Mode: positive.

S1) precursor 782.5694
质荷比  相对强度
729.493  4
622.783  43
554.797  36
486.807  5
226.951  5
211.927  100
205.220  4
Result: Tentative composition C44H81NO8P+. Some main peaks are unassigned, so the spectrum may be mixed. Elutes at 1612 s.

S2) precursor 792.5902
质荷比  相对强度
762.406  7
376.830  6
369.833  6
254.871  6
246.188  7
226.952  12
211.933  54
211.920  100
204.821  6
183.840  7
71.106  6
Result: Tentative composition C46H83NO7P+. Some main peaks are unassigned, so the spectrum may be mixed. Elutes at 1622 s.

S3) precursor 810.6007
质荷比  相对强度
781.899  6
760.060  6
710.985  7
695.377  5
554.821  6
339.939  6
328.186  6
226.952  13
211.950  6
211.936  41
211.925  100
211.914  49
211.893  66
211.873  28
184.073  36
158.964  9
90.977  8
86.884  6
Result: Composition C46H85NO8P+; not identified further. Some main peaks are unassigned, so the spectrum may be mixed. Elutes at 1629 s.

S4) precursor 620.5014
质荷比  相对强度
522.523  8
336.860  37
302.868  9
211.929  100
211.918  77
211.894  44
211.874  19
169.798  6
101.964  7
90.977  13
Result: Tentative composition C34H71NO6P+. This scan alone may not settle the call. Some main peaks are unassigned, so the spectrum may be mixed. Elutes at 1634 s.

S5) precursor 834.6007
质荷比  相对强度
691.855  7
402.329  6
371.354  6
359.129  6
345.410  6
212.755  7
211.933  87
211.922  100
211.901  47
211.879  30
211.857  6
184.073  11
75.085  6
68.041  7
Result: Tentative composition C48H85NO8P+. Some main peaks are unassigned, so the spectrum may be mixed. Elutes at 1635 s.

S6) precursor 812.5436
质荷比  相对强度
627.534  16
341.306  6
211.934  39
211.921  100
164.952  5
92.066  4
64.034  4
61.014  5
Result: Tentative composition C44H79NO10P+. Some main peaks are unassigned, so the spectrum may be mixed. Elutes at 1643 s.

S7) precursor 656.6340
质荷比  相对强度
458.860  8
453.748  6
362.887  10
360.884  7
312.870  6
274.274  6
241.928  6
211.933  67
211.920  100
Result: Likely inorganic or metal-containing ion. Confidence 0.80. Elutes at 1650 s.

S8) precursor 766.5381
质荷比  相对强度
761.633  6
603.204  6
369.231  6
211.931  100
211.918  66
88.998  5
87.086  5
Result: Tentative composition C43H77NO8P+. Some main peaks are unassigned, so the spectrum may be mixed. Elutes at 1654 s.

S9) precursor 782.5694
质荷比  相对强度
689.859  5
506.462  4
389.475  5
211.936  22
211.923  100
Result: Tentative composition C44H81NO8P+. Some main peaks are unassigned, so the spectrum may be mixed. Elutes at 1665 s.

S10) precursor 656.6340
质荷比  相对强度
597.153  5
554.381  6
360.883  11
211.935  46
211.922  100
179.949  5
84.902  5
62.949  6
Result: Likely inorganic or metal-containing ion. Confidence 0.65. Elutes at 1676 s.

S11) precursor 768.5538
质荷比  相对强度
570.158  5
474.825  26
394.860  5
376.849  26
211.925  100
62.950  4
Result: Tentative composition C43H79NO8P+. Some main peaks are unassigned, so the spectrum may be mixed. Elutes at 1712 s.

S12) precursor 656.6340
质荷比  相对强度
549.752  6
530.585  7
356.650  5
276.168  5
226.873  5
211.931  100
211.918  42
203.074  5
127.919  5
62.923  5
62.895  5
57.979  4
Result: Likely inorganic or metal-containing ion. Confidence 0.65. Elutes at 1729 s.

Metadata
Organism: Saccharomyces cerevisiae
MS platform: Q Exactive
Study design: Targeted lipidomics validation of LipidCreator transition lists in a yeast lipid matrix. Target lipids were spiked into Saccharomyces cerevisiae extract alongside decoy lipids to assess true and false identifications. No experimental group comparison is designed.
Run details: material: yeast lipid extract spiked with target lipid standards; method: LC-MS PRM, Q Exactive HF, C18 reverse phase
Dataset: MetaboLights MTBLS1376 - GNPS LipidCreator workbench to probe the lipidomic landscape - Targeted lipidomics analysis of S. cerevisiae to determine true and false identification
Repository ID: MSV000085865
